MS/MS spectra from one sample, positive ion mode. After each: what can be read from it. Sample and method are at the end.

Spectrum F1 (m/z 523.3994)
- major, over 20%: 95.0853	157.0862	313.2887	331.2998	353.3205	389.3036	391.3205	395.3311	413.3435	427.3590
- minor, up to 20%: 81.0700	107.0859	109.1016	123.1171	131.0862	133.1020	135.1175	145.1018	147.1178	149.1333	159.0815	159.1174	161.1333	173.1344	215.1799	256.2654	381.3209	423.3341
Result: Ion C31H55O6+, likely [M+H]+ of C31H54O6; structure open. Retention 22.4 min.
Peak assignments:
81.0700: C6H9+
95.0853: C7H11+
107.0859: C8H11+
109.1016: C8H13+
123.1171: C9H15+
131.0862: C10H11+
133.1020: C10H13+
135.1175: C10H15+
145.1018: C11H13+
147.1178: C11H15+
149.1333: C11H17+
157.0862: C8H13O3+
159.1174: C12H15+
161.1333: C12H17+
215.1799: C16H23+
313.2887: C23H37+
331.2998: C23H39O+
391.3205: C25H43O3+
395.3311: C28H43O+

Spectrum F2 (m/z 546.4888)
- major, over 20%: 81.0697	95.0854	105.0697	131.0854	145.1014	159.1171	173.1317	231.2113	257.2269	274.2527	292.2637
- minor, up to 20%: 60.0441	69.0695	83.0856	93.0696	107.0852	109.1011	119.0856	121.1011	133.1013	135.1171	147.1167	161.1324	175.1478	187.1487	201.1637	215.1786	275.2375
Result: Ion formula C35H64NO3+; adduct and structure open. Retention 23.2 min.
Peak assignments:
60.0441: C2H6NO+
69.0695: C5H9+
81.0697: C6H9+
83.0856: C6H11+
93.0696: C7H9+
95.0854: C7H11+
105.0697: C8H9+
107.0852: C8H11+
109.1011: C8H13+
119.0856: C9H11+
121.1011: C9H13+
131.0854: C10H11+
133.1013: C10H13+
135.1171: C10H15+
145.1014: C11H13+
147.1167: C11H15+
159.1171: C12H15+
161.1324: C12H17+
173.1317: C13H17+
175.1478: C13H19+
187.1487: C14H19+
201.1637: C15H21+
215.1786: C16H23+
231.2113: C17H27+
257.2269: C19H29+
274.2527: C19H32N+
275.2375: C19H31O+
292.2637: C19H34NO+

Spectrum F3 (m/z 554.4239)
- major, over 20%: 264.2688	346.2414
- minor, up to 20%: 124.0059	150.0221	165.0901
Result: Candidate ion formulas, none certain: C32H60NO4S+, score 0.77. If right, neutral C32H59NO4S, [M+H]+. If C32H60NO4S+: fragments: 346.2414 C18H36NO3S+, 264.2688 C18H34N+, 165.0901 C10H13O2+, 150.0221 C4H8NO3S+, 124.0059 C2H6NO3S+. Retention 23.4 min.

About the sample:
Source given for the study: environmental samples
Acquired on: Q Exactive
Study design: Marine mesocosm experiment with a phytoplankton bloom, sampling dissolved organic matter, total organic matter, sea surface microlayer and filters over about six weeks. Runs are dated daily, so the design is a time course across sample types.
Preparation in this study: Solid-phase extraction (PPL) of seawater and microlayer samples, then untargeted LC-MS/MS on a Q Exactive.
Extract: solid-phase extraction (PPL)
Setting: seaspray mesocosm
Material: total organic matter
Dataset: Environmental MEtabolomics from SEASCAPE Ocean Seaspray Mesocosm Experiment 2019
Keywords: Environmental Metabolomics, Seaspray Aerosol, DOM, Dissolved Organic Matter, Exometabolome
